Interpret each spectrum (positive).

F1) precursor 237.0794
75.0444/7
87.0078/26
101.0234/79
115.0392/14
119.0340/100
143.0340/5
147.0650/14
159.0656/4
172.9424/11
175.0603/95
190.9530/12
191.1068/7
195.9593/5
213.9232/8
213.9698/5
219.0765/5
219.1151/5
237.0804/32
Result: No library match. No confident formula. Fragments with one fitting formula: 119.0340 C4H7O4+, 115.0392 C5H7O3+, 101.0234 C4H5O3+, 87.0078 C3H3O3+, 75.0444 C3H7O2+. Observed at 0.9 min.

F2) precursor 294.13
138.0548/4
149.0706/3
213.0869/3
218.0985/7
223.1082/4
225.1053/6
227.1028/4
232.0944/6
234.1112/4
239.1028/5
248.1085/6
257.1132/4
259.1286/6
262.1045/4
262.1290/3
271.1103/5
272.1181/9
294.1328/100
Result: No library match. No confident formula. Observed at 0.9 min.

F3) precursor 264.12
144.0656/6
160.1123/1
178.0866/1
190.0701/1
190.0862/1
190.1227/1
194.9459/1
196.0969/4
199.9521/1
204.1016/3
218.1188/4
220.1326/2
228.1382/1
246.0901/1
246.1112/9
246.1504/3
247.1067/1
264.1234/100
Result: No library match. No confident formula. Fragments with one fitting formula: 144.0656 C6H10NO3+. Observed at 0.7 min.

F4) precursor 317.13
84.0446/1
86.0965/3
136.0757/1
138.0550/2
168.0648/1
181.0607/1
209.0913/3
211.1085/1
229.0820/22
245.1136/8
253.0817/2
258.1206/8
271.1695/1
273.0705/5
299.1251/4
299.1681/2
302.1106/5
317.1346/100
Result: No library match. No confident formula. Fragments with one fitting formula: 138.0550 C7H8NO2+, 136.0757 C8H10NO+, 86.0965 C5H12N+, 84.0446 C4H6NO+. Observed at 1.0 min.

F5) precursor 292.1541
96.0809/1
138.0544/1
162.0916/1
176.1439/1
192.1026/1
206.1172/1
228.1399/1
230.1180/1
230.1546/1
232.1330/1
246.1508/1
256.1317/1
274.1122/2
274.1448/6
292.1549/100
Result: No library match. No confident formula. Fragments with one fitting formula: 96.0809 C6H10N+. Observed at 0.7 min.

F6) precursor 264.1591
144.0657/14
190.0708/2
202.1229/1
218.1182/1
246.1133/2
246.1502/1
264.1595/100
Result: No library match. No confident formula. Fragments with one fitting formula: 144.0657 C6H10NO3+. Observed at 1.3 min.

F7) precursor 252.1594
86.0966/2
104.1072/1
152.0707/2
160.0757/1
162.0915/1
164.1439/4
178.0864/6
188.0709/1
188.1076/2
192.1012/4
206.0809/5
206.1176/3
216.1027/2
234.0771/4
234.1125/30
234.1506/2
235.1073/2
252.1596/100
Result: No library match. No confident formula. Fragments with one fitting formula: 164.1439 C11H18N+, 152.0707 C8H10NO2+, 86.0966 C5H12N+. Observed at 2.0 min.

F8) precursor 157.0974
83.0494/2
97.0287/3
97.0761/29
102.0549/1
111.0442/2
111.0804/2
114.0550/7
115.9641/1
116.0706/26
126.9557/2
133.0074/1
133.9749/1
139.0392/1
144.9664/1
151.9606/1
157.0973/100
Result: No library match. No confident formula. Fragments with one fitting formula: 116.0706 C5H10NO2+, 114.0550 C5H8NO2+, 111.0804 C7H11O+, 111.0442 C6H7O2+, 97.0761 C5H9N2+, 97.0287 C5H5O2+, 83.0494 C5H7O+. Observed at 0.9 min.

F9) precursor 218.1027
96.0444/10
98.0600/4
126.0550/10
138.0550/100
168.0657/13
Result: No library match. No confident formula. Fragments with one fitting formula: 126.0550 C6H8NO2+, 96.0444 C5H6NO+. Observed at 0.9 min.

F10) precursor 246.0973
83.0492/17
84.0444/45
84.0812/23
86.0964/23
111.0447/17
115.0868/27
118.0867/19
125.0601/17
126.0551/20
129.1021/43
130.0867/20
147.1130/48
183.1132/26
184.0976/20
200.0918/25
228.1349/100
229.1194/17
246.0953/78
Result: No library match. No confident formula. Fragments with one fitting formula: 130.0867 C6H12NO2+, 126.0551 C6H8NO2+, 125.0601 C7H9O2+, 118.0867 C5H12NO2+, 115.0868 C5H11N2O+, 111.0447 C6H7O2+, 86.0964 C5H12N+, 84.0812 C5H10N+, 84.0444 C4H6NO+, 83.0492 C5H7O+. Commonly read as 86.0964 (leucine or isoleucine immonium), 84.0812 (lysine or pipecolate immonium), 84.0444 (glutamate or glutamine fragment), though other structures fit. Observed at 0.9 min.

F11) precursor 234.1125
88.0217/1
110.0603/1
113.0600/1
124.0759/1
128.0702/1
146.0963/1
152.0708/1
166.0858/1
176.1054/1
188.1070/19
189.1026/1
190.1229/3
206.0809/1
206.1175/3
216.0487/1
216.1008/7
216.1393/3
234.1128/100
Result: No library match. No confident formula. Fragments with one fitting formula: 110.0603 C6H8NO+. Observed at 2.0 min.

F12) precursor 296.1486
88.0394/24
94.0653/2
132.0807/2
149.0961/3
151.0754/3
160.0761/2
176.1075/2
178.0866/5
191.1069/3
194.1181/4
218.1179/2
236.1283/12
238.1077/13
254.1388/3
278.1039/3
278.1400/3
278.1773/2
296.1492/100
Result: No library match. No confident formula. Fragments with one fitting formula: 149.0961 C10H13O+, 132.0807 C9H10N+, 94.0653 C6H8N+, 88.0394 C3H6NO2+. Observed at 1.9 min.

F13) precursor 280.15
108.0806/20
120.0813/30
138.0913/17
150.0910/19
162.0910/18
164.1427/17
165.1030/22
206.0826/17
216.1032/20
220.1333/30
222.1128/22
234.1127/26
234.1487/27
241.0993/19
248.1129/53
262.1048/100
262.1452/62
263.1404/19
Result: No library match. No confident formula. Fragments with one fitting formula: 165.1030 C9H13N2O+, 138.0913 C8H12NO+, 120.0813 C8H10N+, 108.0806 C7H10N+. Commonly read as 120.0813 (phenylalanine immonium), though other structures fit. Observed at 0.7 min.

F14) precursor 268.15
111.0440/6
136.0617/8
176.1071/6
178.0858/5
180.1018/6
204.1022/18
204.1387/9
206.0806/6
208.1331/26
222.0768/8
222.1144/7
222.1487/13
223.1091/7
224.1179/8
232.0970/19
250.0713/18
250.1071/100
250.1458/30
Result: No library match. No confident formula. Fragments with one fitting formula: 136.0617 C5H6N5+. Observed at 1.8 min.

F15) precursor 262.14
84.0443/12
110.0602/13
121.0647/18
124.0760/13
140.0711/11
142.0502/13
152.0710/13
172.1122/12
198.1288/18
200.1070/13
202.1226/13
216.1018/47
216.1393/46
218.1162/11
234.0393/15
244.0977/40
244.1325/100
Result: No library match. No confident formula. Fragments with one fitting formula: 152.0710 C8H10NO2+, 142.0502 C6H8NO3+, 140.0711 C7H10NO2+, 124.0760 C7H10NO+, 121.0647 C8H9O+, 110.0602 C6H8NO+, 84.0443 C4H6NO+. Observed at 2.0 min.

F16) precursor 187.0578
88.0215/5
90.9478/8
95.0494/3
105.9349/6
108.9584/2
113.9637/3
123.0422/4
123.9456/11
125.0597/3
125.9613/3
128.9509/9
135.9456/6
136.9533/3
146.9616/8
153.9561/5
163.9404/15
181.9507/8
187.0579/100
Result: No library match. No confident formula. Observed at 0.9 min.

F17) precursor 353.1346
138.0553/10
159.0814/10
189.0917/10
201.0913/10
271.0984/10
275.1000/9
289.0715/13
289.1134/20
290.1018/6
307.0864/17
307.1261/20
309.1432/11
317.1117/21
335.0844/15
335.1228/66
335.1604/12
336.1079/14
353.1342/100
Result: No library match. No confident formula. Fragments with one fitting formula: 138.0553 C7H8NO2+. Observed at 2.0 min.

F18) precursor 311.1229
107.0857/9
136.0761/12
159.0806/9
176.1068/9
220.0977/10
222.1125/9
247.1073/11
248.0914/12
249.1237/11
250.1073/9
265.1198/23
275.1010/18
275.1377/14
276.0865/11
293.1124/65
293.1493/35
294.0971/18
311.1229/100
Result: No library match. No confident formula. Fragments with one fitting formula: 136.0761 C8H10NO+, 107.0857 C8H11+. Commonly read as 136.0761 (tyrosine immonium), though other structures fit. Observed at 2.1 min.

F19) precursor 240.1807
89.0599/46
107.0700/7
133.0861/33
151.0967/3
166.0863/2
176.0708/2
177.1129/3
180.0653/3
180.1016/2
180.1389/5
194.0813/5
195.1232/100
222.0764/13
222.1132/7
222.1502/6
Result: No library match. No confident formula. Fragments with one fitting formula: 107.0700 C4H11O3+. Observed at 1.6 min.

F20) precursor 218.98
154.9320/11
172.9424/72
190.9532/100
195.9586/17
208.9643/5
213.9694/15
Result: Likely inorganic or metal-containing ion. Estimated probability 0.80. Observed at 0.7 min.

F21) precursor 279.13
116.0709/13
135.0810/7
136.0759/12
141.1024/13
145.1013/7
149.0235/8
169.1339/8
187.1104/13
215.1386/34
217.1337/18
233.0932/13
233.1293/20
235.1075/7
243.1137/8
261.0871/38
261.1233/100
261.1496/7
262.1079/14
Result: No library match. No confident formula. Fragments with one fitting formula: 169.1339 C9H17N2O+, 141.1024 C7H13N2O+, 136.0759 C8H10NO+, 116.0709 C5H10NO2+. Observed at 2.0 min.

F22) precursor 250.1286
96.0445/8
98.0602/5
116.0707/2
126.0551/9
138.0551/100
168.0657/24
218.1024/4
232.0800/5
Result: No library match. No confident formula. Observed at 0.9 min.

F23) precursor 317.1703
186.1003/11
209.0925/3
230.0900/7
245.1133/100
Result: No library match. No confident formula. Observed at 1.1 min.

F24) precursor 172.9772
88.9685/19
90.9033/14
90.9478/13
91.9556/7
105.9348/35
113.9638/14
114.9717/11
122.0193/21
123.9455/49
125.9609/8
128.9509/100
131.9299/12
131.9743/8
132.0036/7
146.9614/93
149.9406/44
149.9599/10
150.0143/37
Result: Likely inorganic or metal-containing ion. Estimated probability 0.80. Observed at 0.8 min.

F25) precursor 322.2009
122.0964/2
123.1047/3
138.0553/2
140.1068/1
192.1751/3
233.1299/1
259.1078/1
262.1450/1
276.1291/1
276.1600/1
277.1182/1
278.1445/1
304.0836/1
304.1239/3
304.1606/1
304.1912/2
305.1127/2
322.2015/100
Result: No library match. No confident formula. Fragments with one fitting formula: 138.0553 C7H8NO2+, 122.0964 C8H12N+. Observed at 2.1 min.

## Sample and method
Source given for the study: environmental samples
Instrument: Q Exactive
Method: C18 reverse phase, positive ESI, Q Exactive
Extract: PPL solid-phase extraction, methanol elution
Material: seawater dissolved organic matter
Data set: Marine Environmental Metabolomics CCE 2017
